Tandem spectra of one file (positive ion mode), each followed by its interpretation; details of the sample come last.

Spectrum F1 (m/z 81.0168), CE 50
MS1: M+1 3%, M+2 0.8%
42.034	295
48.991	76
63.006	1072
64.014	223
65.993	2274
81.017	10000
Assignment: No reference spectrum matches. No formula scored well. Losses from the precursor: H2O to 63.006. By mass alone: 42.034 C2H4N+. It comes off at 1.5 min.

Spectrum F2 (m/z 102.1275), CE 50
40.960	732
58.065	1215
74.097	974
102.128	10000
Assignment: C6H16N+; most likely C6H15N as [M+H]+. No structure assigned. It comes off at 1.5 min.
Peak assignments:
58.065 C3H8N+
74.097 C4H12N+
102.128 C6H16N+ precursor
Ranked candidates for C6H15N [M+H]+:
0.38 Triethylamine, CCN(CC)CC
0.30 hexylamine, CCCCCCN
0.07 1,3-Dimethylbutylamine, CC(C)CC(C)N
0.25 something else

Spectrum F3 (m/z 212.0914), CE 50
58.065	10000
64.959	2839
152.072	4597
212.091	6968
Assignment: Ion formula probably C10H14NO4+. The spectrum may be mixed. It comes off at 1.5 min.
Peak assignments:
58.065 C3H8N+
212.091 C10H14NO4+ precursor

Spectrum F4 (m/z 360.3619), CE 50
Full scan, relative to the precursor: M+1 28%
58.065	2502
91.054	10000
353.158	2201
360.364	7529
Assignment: Likely Cetalkonium, CCCCCCCCCCCCCCCC[N+](C)(C)Cc1ccccc1 or a close isomer (C25H46N, [M]+). It comes off at 1.5 min.
Peak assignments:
58.065 C3H8N+
91.054 C7H7+
360.364 C25H46N+ precursor
Ranked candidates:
0.49 Cetalkonium, CCCCCCCCCCCCCCCC[N+](C)(C)Cc1ccccc1 as [M]+
0.04 N-benzyloctadecan-1-amine, CCCCCCCCCCCCCCCCCCNCc1ccccc1 as [M+H]+
0.47 something else

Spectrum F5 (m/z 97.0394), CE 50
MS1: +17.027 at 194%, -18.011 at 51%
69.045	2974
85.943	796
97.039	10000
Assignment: C4H5N2O+; most likely C4H4N2O as [M+H]+. No structure assigned. A better scan would help confirm this. It comes off at 1.5 min.
Peak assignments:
69.045 C3H5N2+
97.039 C4H5N2O+ precursor
Ranked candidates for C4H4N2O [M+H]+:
0.44 1H-imidazole-5-carbaldehyde, O=Cc1cnc[nH]1
0.56 something else

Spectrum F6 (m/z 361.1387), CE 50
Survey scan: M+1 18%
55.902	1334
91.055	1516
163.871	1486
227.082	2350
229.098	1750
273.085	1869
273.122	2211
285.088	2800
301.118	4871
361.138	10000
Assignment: The ion is C18H21N2O6+. A better scan would help confirm this. It comes off at 1.5 min.
Peak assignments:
91.055 C7H7+
227.082 C13H11N2O2+
273.122 C15H17N2O3+
301.118 C16H17N2O4+
361.138 C18H21N2O6+ precursor

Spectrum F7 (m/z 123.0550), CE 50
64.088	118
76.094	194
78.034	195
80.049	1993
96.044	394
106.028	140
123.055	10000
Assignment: Likely Nicotinamide, NC(=O)c1cccnc1 or a close isomer (C6H6N2O, [M+H]+). It comes off at 1.5 min.
Peak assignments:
78.034 C5H4N+
80.049 C5H6N+
96.044 C5H6NO+
106.028 C6H4NO+
123.055 C6H7N2O+ precursor
Ranked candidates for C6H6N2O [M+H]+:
0.44 Nicotinamide, NC(=O)c1cccnc1
0.56 something else

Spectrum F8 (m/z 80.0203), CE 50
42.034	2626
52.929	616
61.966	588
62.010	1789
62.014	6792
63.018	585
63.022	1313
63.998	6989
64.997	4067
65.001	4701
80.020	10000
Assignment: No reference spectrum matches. No formula scored well. The spectrum may be mixed. It comes off at 1.5 min.

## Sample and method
Organism or sample type: Homo sapiens (uninfected)
Instrument: Thermo Orbitrap Exploris 240
Material: red blood cells
Time: 12 h
Dose: 41 µM
Health: uninfected
Sample: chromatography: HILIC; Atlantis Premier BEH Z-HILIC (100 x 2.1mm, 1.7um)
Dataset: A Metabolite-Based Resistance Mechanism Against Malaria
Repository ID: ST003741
